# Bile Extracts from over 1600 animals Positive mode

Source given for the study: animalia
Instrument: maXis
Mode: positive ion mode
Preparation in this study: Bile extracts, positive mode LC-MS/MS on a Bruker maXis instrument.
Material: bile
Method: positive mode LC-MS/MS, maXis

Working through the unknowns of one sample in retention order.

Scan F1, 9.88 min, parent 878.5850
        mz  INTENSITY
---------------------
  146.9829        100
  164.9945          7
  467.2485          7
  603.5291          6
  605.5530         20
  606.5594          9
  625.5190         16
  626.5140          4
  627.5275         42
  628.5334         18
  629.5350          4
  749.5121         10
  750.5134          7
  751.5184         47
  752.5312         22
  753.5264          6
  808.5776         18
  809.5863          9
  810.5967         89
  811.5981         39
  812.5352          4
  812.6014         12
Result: Ion formula probably C47H86NNaO10P+. Another ion of the same compound would help confirm this. (p = 0.61)

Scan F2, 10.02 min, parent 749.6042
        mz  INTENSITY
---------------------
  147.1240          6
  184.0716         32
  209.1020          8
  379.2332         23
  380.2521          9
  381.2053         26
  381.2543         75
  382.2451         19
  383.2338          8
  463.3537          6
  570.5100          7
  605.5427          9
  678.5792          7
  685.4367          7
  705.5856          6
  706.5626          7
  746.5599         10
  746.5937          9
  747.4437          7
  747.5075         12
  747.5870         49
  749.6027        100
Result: Small ions: 147.1240 C5H15N4O+.

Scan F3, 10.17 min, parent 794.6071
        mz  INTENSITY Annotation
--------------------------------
  146.9820         72
  184.0731        100
  185.0773         29
  186.0770         13
  196.0621         10 C9H10NO4+
  250.1098         11
  457.2386         13 C23H38O7P+
  599.4762         13 C35H68O5P+
  605.5551         12 C39H73O4+
  613.5109         14
  614.5510         19 C40H72NO3+
  627.5120         13
  627.5359         14 C41H71O4+
  723.5040         12
  737.5080         14
  738.5060         11
  738.5468         12 C42H77NO7P+ loss of C4H8
  782.5659         11
  790.6058         10
  791.6483         12
  792.6236         11
  794.6060         71 precursor
Result: A weak lead: PC O-38:5, C46H84NO7P, [M+H]+. (p = 0.58)

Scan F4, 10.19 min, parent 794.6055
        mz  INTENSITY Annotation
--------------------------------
  125.0030          9
  146.9584          6
  146.9838         50 C4H4O4P+
  184.0757        100
  185.0729         18
  186.0749         11 C8H12NO4+
  196.0529          8
  210.0804         10
  250.1086         11 C13H16NO4+
  457.2314         14 C23H38O7P+
  542.2573          6
  599.4973          8
  613.5143         12
  614.5186         10
  628.5501          8
  723.4904          9
  782.4966          7
  782.5916          8
  790.6218         10
  792.5580          7
  792.6281          9
  794.6134         68 precursor
Result: Likely the lipid PC O-38:5 (C46H84NO7P, [M+H]+). (p = 0.74)

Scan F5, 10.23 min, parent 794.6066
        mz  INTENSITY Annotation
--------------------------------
  146.9830         48 C4H4O4P+
  184.0727        100
  185.0725         17
  186.0749         22
  210.0794          8
  238.1144          6
  250.1107         11
  374.2411          7 C19H37NO4P+
  542.2610         12
  577.5216          8 C37H69O4+
  599.4971         12
  600.4475          6
  614.5449         12
  627.5334         11 C41H71O4+
  661.5580          9
  723.4750          9
  738.5408          9 C42H77NO7P+ loss of C4H8
  751.5259          6
  782.5626         20
  791.5700          6
  792.6421          8
  794.6098         51 precursor
Result: Ion C46H85NO7P+, likely [M+H]+ of C46H84NO7P; structure open. Likely class: Glycerophospholipids. (p = 0.74)

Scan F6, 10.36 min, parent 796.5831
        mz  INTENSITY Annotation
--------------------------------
  146.9832         30 C4H4O4P+
  184.0749        100
  369.3410          7
  599.4931         17
  613.4792          9
  614.5179         10
  627.5386         15 C41H71O4+
  661.5656          7
  723.4643         12
  723.5121         14
  724.4810          8
  729.5445          8 C41H78O8P+ loss of C4H5N
  737.4951         10
  738.5537         14
  751.5301         13 C43H76O8P+ loss of C2H7N
  782.5585         30
  783.5644         15
  793.5963          7
  794.5330         16
  794.6211         32
  794.6863         13
  796.5730         26
Result: Ion formula probably C45H83NO8P+.

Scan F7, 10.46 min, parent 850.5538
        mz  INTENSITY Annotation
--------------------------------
  146.9832         84 C4H4O4P+
  147.9845          6
  164.9938         10
  184.0782         10
  265.2607          5
  467.2527          8
  577.4709          8
  577.5194         22
  578.5175          6
  599.4328         11
  599.4995         41
  600.5038         26
  723.4922         53
  724.5060         25
  725.5044          6
  782.5670        100
  783.4349          5
  783.5707         55
  784.5676         14
  847.6569          5
  847.7263          7
  848.6679          9
Result: Ion formula probably C45H82NNaO10P+. Another ion of the same compound would help confirm this. (p = 0.68)

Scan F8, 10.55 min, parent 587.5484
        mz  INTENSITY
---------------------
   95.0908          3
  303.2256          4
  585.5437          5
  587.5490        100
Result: Likely inorganic or metal-containing ion. A better scan would help confirm this. (p = 0.76)

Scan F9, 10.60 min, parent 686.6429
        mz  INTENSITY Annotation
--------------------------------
  245.2329          3
  257.2291          2
  301.2113         11
  315.1983          3
  317.2084          5
  318.2137          4
  319.1458          4
  319.2225         71 C18H32NaO3+
  320.2282         14
  321.2245          3
  401.3233          2
  407.3300         11
  444.3758          6 C27H51NNaO2+
  445.3832          3
  616.5634          3
  683.5376          4
  683.5650          4
  683.6232          6
  684.5491          5
  686.6378        100 precursor
Result: A weak lead: Cer 43:1;O2, C43H85NO3, [M+Na]+. Another ion of the same compound would help confirm this. (p = 0.66)

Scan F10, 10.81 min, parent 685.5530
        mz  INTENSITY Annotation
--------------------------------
  317.2073        100
  318.2101         16
  319.2207         14 C18H32NaO3+
  685.5543         37 precursor
Result: Ion C45H74NaO3+, likely [M+Na]+ of C45H74O3; structure open. Likely class: Steroids and steroid derivatives. (p = 0.81)

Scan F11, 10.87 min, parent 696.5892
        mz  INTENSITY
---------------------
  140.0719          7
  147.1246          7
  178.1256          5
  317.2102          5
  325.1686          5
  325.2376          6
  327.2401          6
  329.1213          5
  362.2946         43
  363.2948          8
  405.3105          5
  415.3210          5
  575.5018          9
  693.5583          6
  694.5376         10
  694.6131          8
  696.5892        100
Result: Small ions: 147.1246 C5H15N4O+, 140.0719 C7H10NO2+.

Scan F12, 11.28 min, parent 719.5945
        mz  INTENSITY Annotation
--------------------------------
  349.2311          4 C19H34NaO4+
  350.2332          3
  351.1750          8
  351.2511        100
  352.2554         21
  369.3460          4
  716.6036          5
  717.5889          7
  719.5921         61 precursor
Result: Ion formula probably C46H80NaO4+. Likely class: Steroids and steroid derivatives. (p = 0.69)

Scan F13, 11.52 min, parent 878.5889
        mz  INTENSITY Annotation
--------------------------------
  146.9832         86 C4H4O4P+
  164.9922          6 C2H7NaO5P+
  605.5511         24
  606.5535         11
  625.5107         14
  626.4656          4
  626.5214          8
  627.5347         43
  628.5325         18
  629.5465          5
  749.5018         13
  750.5106          6
  751.5228         48
  752.5358         21
  753.5390          6
  808.5858         15
  809.5837         12
  810.4407          7
  810.5982        100
  811.6033         50
  812.5436          6
  812.5920         12
Result: Ion formula probably C47H86NNaO10P+. Another ion of the same compound would help confirm this. (p = 0.58)

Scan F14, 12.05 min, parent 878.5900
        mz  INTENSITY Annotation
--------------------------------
  146.9846        100 C4H4O4P+
  164.9942         11
  603.5314          5
  604.5429          7
  605.5543         23 C39H73O4+
  606.5359          6
  625.5143         12
  626.5197          7
  627.4081          4
  627.5345         40
  628.5331         11
  749.5113         10
  750.5177          7
  751.5251         44
  752.5298         24
  753.5286          6
  808.5804         20
  809.5995          9
  810.6035         91
  811.6031         38
  812.5406          5
  812.6080         12
Result: Ion formula probably C47H86NNaO10P+. Another ion of the same compound would help confirm this. (p = 0.68)

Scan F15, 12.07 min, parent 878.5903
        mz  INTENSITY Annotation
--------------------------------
  146.9839         95 C4H4O4P+
  164.9933          8
  467.2480          6
  603.5430          7
  605.4941          6
  605.5458         27
  606.5561         12
  625.4677          9
  625.5106         13
  626.5324          5
  627.5361         53
  628.5385         28
  749.5139         16
  750.5063          8
  751.5267         49
  752.5320         23
  753.5406          8
  808.5826         23
  809.5740         16 C46H82O9P+ loss of CH4NNaO
  810.5963        100
  811.6044         54
  812.6061         12
Result: Ion formula probably C47H86NNaO10P+. Another ion of the same compound would help confirm this. (p = 0.82)

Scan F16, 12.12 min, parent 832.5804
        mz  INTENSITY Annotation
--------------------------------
  146.9827        100 C4H4O4P+
  164.9975          7
  184.0730         24
  627.5394         14 C41H71O4+
  628.5293          6 C40H70NO4+
  629.5457         12
  649.3853          6 C36H58O8P+
  649.5175         45
  650.5144         27
  651.4711         13
  651.5275         22
  652.5515          9
  653.5740         17
  654.5417          6
  773.5111         24 C45H74O8P+ loss of C3H9N
  774.5386         14 C45H77NO7P+ loss of C3H6O
  775.5268         14 C45H76O8P+ loss of C3H7N
  776.5341         12
  782.5569          6
  810.5931         11
  828.5208          9
  832.5835         20 precursor
Result: Ion formula probably C48H83NO8P+. Likely class: Glycerophospholipids. (p = 0.60)

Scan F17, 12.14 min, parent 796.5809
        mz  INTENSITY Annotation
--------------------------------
  146.9841         42 C4H4O4P+
  164.9934          4 C4H6O5P+
  184.0727        100
  599.4320          4
  599.4963         15
  600.5062          5 C35H71NO4P+
  605.5557          5 C39H73O4+
  614.5469          5
  627.5287         10
  723.4891         19 C41H72O8P+ loss of C4H11N
  724.4969          8 C40H71NO8P+ loss of C5H12
  738.5427         11 C42H77NO7P+ loss of C3H6O
  739.5511          6
  749.5075          7
  751.5262         15 C43H76O8P+ loss of C2H7N
  752.5313          7
  782.5640         47 C44H81NO8P+ loss of CH2
  783.5651         23
  784.5625          7
  788.6161          9
  794.5814          6
  796.5817         13 precursor
Result: Ion formula probably C45H83NO8P+.

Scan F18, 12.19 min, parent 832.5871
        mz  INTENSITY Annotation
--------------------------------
  146.9839        100 C4H4O4P+
  184.0751         58
  207.9994         13 C5H7NO6P+
  341.3112          9
  627.5339         18 C41H71O4+
  629.5485         10 C41H73O4+
  631.5586          9
  649.5198         57
  650.5224         24
  651.5366         30
  652.5068         10
  652.5469         16
  652.6016         18 C44H78NO2+
  653.5469         18
  773.5144         30 C45H74O8P+ loss of C3H9N
  774.5107         13 C44H73NO8P+ loss of C4H10
  775.5220         15 C45H76O8P+ loss of C3H7N
  776.5764         15
  777.5453         15 C45H78O8P+ loss of C3H5N
  782.5667         15 C44H81NO8P+ loss of C4H2
  810.5814         10
  832.5856         23 precursor
Result: Likely the lipid PC 40:7 (C48H82NO8P, [M+H]+). (p = 0.74)

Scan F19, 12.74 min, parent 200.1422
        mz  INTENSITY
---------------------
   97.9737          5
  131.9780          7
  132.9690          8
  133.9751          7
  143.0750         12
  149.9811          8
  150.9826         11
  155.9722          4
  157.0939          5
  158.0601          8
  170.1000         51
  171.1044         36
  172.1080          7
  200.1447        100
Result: The ion is C14H18N+. A better scan would help confirm this.

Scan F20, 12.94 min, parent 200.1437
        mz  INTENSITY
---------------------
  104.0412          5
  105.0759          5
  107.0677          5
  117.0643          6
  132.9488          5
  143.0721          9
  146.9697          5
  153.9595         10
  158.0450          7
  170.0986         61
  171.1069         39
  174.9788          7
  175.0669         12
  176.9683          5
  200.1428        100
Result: The ion is C14H18N+. A better scan would help confirm this. Much of the strong signal is not assigned to this ion.

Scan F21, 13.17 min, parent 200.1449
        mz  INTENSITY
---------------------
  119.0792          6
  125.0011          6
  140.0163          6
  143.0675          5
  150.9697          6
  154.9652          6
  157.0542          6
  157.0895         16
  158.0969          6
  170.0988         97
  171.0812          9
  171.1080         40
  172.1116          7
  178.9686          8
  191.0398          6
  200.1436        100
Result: Ion formula probably C14H18N+. A better scan would help confirm this. Much of the strong signal is not assigned to this ion.

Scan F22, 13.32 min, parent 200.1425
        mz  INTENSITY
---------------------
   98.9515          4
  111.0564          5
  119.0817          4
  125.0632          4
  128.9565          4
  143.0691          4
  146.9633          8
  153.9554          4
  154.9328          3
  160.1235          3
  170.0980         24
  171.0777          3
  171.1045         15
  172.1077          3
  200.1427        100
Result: Ion formula probably C14H18N+.
